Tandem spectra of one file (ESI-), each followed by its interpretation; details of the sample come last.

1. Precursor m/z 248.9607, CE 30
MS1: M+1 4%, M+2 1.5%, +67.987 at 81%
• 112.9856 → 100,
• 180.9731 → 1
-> Reads as inorganic or metal-containing ion. This scan alone may not settle the call. tR 0.7 min.

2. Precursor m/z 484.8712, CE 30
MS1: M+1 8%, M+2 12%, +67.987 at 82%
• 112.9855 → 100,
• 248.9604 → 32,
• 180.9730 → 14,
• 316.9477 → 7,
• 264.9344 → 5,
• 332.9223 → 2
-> Reads as salt cluster ion (C7H7O14Na4K2-). tR 0.7 min.

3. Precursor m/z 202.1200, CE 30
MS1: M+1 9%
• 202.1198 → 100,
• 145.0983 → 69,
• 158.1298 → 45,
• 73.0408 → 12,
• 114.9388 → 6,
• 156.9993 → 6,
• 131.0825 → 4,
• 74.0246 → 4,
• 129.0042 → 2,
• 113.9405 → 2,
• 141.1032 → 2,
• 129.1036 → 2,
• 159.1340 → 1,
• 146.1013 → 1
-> Mass differences fit CO2 to 158.1298. Likely GK dipeptide, NCCCCC(NC(=O)CN)C(=O)O or a close isomer (C8H17N3O3, [M-H]-). tR 0.7 min.
Ranked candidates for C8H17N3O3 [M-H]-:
GK dipeptide, NCCCCC(NC(=O)CN)C(=O)O: 0.71
N(6)-glycyl-lysine, NCC(=O)NCCCCC(N)C(=O)O: 0.03
other: 0.26

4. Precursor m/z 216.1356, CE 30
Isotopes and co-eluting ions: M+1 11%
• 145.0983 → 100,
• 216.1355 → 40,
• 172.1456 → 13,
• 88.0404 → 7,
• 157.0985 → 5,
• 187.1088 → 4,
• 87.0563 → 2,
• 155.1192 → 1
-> Mass differences fit CO2 to 172.1456. Likely Ala-Lys, CC(N)C(=O)NC(CCCCN)C(=O)O or a close isomer (C9H19N3O3, [M-H]-). Likely class: Carboxylic acids and derivatives. tR 0.7 min.
Ranked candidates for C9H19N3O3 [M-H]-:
Ala-Lys, CC(N)C(=O)NC(CCCCN)C(=O)O: 0.73
other: 0.27

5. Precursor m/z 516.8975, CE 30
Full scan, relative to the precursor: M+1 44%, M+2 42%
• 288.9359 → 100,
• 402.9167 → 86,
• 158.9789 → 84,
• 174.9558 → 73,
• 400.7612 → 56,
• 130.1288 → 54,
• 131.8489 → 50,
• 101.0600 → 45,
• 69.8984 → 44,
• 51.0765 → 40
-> Reads as inorganic or metal-containing ion. tR 0.7 min.

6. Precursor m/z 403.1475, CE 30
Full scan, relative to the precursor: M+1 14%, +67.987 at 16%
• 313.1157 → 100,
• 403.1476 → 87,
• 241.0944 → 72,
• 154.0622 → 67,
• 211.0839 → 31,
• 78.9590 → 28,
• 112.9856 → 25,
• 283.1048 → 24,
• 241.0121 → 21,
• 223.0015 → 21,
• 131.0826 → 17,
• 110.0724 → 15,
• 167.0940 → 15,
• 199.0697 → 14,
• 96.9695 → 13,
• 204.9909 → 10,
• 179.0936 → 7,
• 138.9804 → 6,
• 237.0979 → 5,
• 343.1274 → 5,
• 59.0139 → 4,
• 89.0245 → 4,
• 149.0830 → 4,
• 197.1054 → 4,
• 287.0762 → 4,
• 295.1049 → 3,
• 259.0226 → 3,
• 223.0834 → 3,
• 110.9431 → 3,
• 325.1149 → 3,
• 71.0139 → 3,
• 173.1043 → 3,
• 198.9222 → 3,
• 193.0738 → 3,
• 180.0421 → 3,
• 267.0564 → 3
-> Mass differences fit C6H10O5 to 241.0944. Main product ions: 313.1157 C12H17N4O6-, 241.0944 C9H13N4O4-, 154.0622 C6H8N3O2-. Tentative composition C15H23N4O9-. tR 0.7 min.

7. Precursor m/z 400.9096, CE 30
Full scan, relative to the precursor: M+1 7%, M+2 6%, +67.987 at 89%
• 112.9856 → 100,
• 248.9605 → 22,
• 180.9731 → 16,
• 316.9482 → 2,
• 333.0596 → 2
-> Reads as salt cluster ion (C6O6F9NaK-). tR 0.7 min.

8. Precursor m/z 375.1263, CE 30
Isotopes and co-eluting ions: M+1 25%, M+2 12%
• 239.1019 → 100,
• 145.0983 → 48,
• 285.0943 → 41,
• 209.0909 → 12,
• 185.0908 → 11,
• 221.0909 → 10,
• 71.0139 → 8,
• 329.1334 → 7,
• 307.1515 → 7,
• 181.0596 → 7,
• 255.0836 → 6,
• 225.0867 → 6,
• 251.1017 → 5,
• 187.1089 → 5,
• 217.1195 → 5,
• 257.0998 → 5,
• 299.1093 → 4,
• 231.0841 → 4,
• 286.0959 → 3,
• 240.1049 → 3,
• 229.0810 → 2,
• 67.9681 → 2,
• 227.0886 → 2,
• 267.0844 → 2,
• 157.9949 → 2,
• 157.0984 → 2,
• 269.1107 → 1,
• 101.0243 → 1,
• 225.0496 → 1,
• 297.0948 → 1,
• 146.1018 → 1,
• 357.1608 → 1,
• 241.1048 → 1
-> No annotation. tR 0.7 min.

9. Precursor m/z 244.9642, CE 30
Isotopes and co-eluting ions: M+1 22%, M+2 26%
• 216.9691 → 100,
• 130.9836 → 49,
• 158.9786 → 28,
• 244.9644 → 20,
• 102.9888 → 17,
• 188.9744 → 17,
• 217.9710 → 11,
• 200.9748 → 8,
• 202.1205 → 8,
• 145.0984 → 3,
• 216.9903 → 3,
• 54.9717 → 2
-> Reads as inorganic or metal-containing ion. tR 0.7 min.

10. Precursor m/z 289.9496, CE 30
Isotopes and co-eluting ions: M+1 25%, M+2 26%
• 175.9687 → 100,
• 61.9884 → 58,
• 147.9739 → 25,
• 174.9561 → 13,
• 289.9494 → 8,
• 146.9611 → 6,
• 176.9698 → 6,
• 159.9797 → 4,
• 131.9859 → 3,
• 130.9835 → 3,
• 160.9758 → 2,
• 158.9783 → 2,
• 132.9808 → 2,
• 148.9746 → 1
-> Reads as inorganic or metal-containing ion. tR 0.6 min.

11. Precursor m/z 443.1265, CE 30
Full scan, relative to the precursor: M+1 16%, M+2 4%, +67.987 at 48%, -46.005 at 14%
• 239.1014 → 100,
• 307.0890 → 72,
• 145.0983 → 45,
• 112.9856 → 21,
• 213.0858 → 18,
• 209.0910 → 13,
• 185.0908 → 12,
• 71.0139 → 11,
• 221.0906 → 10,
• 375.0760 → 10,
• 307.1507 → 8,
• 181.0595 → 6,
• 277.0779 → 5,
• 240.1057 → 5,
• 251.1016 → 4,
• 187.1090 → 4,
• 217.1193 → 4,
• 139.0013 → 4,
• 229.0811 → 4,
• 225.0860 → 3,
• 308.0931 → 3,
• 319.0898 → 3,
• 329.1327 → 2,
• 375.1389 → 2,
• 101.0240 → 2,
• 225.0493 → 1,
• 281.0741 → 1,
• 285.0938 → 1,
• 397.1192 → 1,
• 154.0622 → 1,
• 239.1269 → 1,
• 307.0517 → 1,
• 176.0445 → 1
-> Not annotated. tR 0.7 min.

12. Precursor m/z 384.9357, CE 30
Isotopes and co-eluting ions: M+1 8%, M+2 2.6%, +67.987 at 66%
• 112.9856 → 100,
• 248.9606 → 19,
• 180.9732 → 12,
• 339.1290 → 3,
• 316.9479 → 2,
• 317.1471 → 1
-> Reads as salt cluster ion (C6O6F9Na2-). tR 0.7 min.

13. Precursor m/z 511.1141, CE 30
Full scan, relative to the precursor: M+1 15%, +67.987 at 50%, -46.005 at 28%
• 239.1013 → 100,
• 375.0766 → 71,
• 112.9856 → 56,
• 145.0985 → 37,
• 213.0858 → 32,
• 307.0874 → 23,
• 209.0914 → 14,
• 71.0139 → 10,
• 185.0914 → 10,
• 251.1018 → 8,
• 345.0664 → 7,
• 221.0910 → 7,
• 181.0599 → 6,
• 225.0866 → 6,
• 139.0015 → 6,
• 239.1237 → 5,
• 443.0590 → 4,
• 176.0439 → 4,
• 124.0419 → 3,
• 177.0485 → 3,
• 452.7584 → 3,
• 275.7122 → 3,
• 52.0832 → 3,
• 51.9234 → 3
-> Unknown. tR 0.7 min.

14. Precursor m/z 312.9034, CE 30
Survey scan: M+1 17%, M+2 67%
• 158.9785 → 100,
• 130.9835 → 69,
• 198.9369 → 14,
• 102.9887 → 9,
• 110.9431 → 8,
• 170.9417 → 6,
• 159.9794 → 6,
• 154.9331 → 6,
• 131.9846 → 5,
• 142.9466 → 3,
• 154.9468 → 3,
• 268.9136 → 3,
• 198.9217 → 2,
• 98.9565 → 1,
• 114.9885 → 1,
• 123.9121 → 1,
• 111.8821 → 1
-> Reads as inorganic or metal-containing ion. tR 0.7 min.

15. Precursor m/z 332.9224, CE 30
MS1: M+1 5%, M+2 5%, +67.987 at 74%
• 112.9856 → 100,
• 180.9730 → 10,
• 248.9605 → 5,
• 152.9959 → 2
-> Reads as inorganic or metal-containing ion. tR 0.7 min.

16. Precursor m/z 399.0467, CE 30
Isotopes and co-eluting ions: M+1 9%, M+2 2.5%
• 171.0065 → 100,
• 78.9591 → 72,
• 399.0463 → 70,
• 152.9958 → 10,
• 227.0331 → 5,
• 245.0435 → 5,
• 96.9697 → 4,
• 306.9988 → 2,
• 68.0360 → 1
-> Tentatively bis(glycerophospho)glycerol, O=P(O)(OCC(O)CO)OCC(O)COP(=O)(O)OCC(O)CO (C9H22O13P2, [M-H]-). tR 0.7 min.
Ranked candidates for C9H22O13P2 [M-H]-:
bis(glycerophospho)glycerol, O=P(O)(OCC(O)CO)OCC(O)COP(=O)(O)OCC(O)CO: 0.68
O=P(O)(OCC(O)CO)OP(=O)(OCC(O)CO)OCC(O)CO: 0.06
other: 0.26

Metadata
MS platform: Thermo Scientific Q Exactive Plus
